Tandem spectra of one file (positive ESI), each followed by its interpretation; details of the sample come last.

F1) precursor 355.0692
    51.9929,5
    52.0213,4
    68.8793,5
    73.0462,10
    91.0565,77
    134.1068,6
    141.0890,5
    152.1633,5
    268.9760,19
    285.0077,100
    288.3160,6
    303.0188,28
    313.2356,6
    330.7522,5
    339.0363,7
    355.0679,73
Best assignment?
Likely siloxane background ion. Estimated probability 0.95. RT 0.1 min.

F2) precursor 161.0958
    62.9969,1
    69.9962,1
    80.1104,1
    95.9604,1
    105.0692,3 C8H9+ (loss of C3H4O)
    119.0850,3 C9H11+ (loss of C2H2O)
    125.8752,2
    127.1176,2
    133.0642,4 C9H9O+ (loss of C2H4)
    133.1000,6 C10H13+ (loss of CO)
    143.0847,2 C11H11+ (loss of H2O)
    144.1866,1
    146.0726,1 C10H10O+•
    146.8081,1
    161.0950,100 C11H13O+ precursor
What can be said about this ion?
The ion is C11H13O+. This scan alone may not settle the call. Estimated probability 0.97. RT 0.2 min.
Chance of each structure for C11H14O2 [M+H-H2O]+: Ethyl 3-phenylpropionate, CCOC(=O)CCc1ccccc1: 0.13; something else: 0.87

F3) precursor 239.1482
    89.0589,100 C4H9O2+ (loss of C6H14O4)
    93.0256,7
    98.9461,7
    105.9329,6
    107.0688,8 C4H11O3+ (loss of C6H12O3)
    107.0845,7 C8H11+ (loss of C2H12O6)
    128.0665,6
    133.0849,57 C6H13O3+ (loss of C4H10O3)
    168.8690,7
    179.0690,9
    193.0852,8
    197.2177,7
    219.9515,7
Annotation?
Tentatively pentaethylene glycol, OCCOCCOCCOCCOCCO (C10H22O6, [M+H]+). Likely class: Organooxygen compounds. Estimated probability 0.68. RT 0.3 min.
Chance of each structure for C10H22O6 [M+H]+: pentaethylene glycol, OCCOCCOCCOCCOCCO: 0.68; something else: 0.32

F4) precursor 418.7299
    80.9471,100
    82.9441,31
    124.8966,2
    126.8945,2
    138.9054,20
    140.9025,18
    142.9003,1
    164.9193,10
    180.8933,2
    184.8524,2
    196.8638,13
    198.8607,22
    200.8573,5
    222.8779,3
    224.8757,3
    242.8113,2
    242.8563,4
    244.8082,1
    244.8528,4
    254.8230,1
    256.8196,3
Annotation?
Likely inorganic or metal-containing ion. Estimated probability 0.80. RT 0.6 min.

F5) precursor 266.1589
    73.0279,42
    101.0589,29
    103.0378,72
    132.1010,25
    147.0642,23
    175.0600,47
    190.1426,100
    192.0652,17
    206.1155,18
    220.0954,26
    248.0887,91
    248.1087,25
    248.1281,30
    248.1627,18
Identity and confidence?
By mass alone: 147.0642 C6H11O4+, 132.1010 C6H14NO2+, 103.0378 C4H7O3+, 101.0589 C5H9O2+, 73.0279 C3H5O2+. No confident formula. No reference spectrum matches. RT 0.7 min.

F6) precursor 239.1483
    82.9441,3
    88.1077,2
    89.0590,100 C4H9O2+ (loss of C6H14O4)
    103.0754,2
    107.0695,5 C4H11O3+ (loss of C6H12O3)
    122.8935,2
    125.0947,2
    130.0844,2
    132.9955,2
    133.0851,60 C6H13O3+ (loss of C4H10O3)
    151.0954,8 C6H15O4+ (loss of C4H8O2)
    177.1111,5 C8H17O4+ (loss of C2H6O2)
    179.0683,2
    179.1059,4
    180.8937,10
    181.0849,2
    183.9205,2
    193.0848,2
    193.1212,2
    195.1217,4 C8H19O5+ (loss of C2H4O)
    203.1056,3
    207.1008,2
    211.1112,3
    213.0768,1
    216.0425,2
    221.1152,5
    239.1458,20 C10H23O6+ precursor
Which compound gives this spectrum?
Tentatively pentaethylene glycol, OCCOCCOCCOCCOCCO (C10H22O6, [M+H]+). Likely class: Organooxygen compounds. Estimated probability 0.60. RT 0.7 min.
Chance of each structure for C10H22O6 [M+H]+: pentaethylene glycol, OCCOCCOCCOCCOCCO: 0.60; something else: 0.40

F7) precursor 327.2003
    82.0635,2
    82.9454,2
    87.0430,4 C4H7O2+
    88.0025,3
    89.0588,100 C4H9O2+
    97.1149,2
    107.0693,7 C4H11O3+
    111.0431,32 C6H7O2+
    133.0848,84 C6H13O3+ (loss of C8H18O5)
    135.0352,4
    177.1107,13 C8H17O4+ (loss of C6H14O4)
    229.8506,3
    251.0233,10
    281.0741,6
    281.1101,6
    283.1360,2
    283.1715,5
    291.0945,6
    299.1197,5
    309.0692,9
    309.1056,14
    309.1465,7
Identity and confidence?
Likely heptaethylene glycol, OCCOCCOCCOCCOCCOCCOCCO (C14H30O8, [M+H]+). Likely class: Organooxygen compounds. Estimated probability 0.84. RT 0.8 min.
Chance of each structure for C14H30O8 [M+H]+: heptaethylene glycol, OCCOCCOCCOCCOCCOCCOCCO: 0.84; something else: 0.16

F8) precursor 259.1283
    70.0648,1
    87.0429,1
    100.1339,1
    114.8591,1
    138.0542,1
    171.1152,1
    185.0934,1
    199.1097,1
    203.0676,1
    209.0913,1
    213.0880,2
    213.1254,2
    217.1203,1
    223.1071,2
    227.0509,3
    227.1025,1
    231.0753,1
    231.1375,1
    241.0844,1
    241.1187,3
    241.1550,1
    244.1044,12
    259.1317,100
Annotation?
Mass differences fit 2 H2O to 223.1071. Candidate ion formulas, none certain: C11H19N2O5+ 0.57. If right, neutral C11H18N2O5, [M+H]+. If C11H19N2O5+: main product ions: 223.1071 C11H15N2O3+, 209.0913 C10H13N2O3+, 138.0542 C7H8NO2+, 87.0429 C4H7O2+, 70.0648 C4H8N+. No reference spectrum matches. RT 0.9 min.

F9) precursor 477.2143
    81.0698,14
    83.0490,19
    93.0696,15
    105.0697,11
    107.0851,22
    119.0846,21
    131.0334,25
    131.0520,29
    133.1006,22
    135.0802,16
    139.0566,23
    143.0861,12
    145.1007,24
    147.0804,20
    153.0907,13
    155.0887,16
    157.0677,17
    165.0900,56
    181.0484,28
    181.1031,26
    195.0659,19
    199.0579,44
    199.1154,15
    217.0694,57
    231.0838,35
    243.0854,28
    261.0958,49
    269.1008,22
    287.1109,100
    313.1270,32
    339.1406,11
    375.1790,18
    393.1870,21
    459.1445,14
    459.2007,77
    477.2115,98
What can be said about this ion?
By mass alone: 165.0900 C10H13O2+, 145.1007 C11H13+, 133.1006 C10H13+, 131.0334 C5H7O4+, 119.0846 C9H11+, 107.0851 C8H11+, 105.0697 C8H9+, 93.0696 C7H9+, 83.0490 C5H7O+, 81.0698 C6H9+. Candidate ion formulas, none certain: C22H37O9S+ 0.14. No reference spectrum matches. RT 0.9 min.

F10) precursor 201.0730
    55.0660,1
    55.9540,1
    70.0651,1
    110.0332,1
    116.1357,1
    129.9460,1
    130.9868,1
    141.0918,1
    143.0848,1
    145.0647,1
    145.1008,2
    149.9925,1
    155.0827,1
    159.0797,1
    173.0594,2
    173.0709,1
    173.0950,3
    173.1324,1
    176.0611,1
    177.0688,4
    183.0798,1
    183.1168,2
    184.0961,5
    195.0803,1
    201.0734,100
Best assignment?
By mass alone: 143.0848 C11H11+, 70.0651 C4H8N+. No confident formula. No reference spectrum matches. RT 0.9 min.

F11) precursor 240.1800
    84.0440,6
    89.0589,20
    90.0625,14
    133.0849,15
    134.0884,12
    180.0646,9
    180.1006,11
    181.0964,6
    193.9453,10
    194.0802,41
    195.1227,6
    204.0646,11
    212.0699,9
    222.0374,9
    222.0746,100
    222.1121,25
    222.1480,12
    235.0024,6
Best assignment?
The ion is C10H26NO5+. This scan alone may not settle the call. RT 1.0 min.

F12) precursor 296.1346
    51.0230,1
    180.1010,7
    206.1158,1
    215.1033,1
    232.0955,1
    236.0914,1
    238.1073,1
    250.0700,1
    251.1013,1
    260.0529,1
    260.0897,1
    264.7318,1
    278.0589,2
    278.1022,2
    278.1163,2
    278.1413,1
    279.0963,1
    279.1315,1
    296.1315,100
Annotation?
By mass alone: 51.0230 C4H3+. No confident formula. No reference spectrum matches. RT 1.0 min.

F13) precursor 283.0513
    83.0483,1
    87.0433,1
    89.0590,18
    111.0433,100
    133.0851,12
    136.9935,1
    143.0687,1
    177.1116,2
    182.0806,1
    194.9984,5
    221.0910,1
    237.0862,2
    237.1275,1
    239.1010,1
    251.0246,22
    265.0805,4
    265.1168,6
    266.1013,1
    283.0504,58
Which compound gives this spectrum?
Mass differences fit CH4O to 251.0246. By mass alone: 89.0590 C4H9O2+. No confident formula. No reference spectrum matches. RT 1.0 min.

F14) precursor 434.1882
    72.0805,2 C4H10N+
    116.0696,1 C5H10NO2+
    148.0599,1
    169.0959,15 C8H13N2O2+
    196.0133,1
    201.0680,8
    215.0840,2
    217.1044,1
    235.0567,2
    240.1698,2 C12H22N3O2+ (loss of C5H10N2O2S2)
    252.0820,2
    257.1943,4
    266.0985,3
    272.1401,3 C12H22N3O2S+ (loss of C5H10N2O2S)
    289.1686,4
    304.1125,2 C12H22N3O2S2+ (loss of C5H10N2O2)
    306.1288,3 C12H24N3O2S2+ (loss of C5H8N2O2)
    323.1546,16 C12H27N4O2S2+ (loss of C5H5NO2)
    335.3664,1
    347.1566,2
    363.1152,2
    368.2232,1
    370.1363,2
    372.1517,1
    374.1652,6 C15H28N5O2S2+ (loss of C2H4O2)
    375.1497,3 C15H27N4O3S2+ (loss of C2H5NO)
    388.1090,3
    390.1199,1
    392.1753,6 C15H30N5O3S2+ (loss of C2H2O)
    406.1916,1 C16H32N5O3S2+ (loss of CO)
    416.1003,3
    416.1388,3
    416.1821,8
    417.1638,4
    434.1886,100 C17H32N5O4S2+ precursor
What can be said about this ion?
C17H32N5O4S2+; most likely C17H31N5O4S2 as [M+H]+. No structure assigned. This scan alone may not settle the call. Estimated probability 0.76. RT 1.0 min.

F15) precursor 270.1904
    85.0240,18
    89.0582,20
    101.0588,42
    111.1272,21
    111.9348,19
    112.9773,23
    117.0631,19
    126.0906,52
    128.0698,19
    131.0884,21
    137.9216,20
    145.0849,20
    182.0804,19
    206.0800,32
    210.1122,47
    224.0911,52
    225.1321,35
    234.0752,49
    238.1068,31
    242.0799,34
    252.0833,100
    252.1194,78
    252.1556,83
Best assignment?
Mass differences fit C2H7N to 225.1321. No confident formula. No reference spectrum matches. RT 1.2 min.

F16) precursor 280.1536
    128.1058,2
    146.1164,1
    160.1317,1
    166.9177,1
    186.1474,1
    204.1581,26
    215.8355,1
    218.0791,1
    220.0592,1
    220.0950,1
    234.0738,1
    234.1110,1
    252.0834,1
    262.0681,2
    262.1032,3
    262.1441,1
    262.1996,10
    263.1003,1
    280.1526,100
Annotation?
Best ion formula, uncertain: C15H22NO4+. This scan alone may not settle the call. RT 1.2 min.

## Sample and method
Source given for the study: environmental samples
Mass spectrometer: LTQ Orbitrap Elite
Material: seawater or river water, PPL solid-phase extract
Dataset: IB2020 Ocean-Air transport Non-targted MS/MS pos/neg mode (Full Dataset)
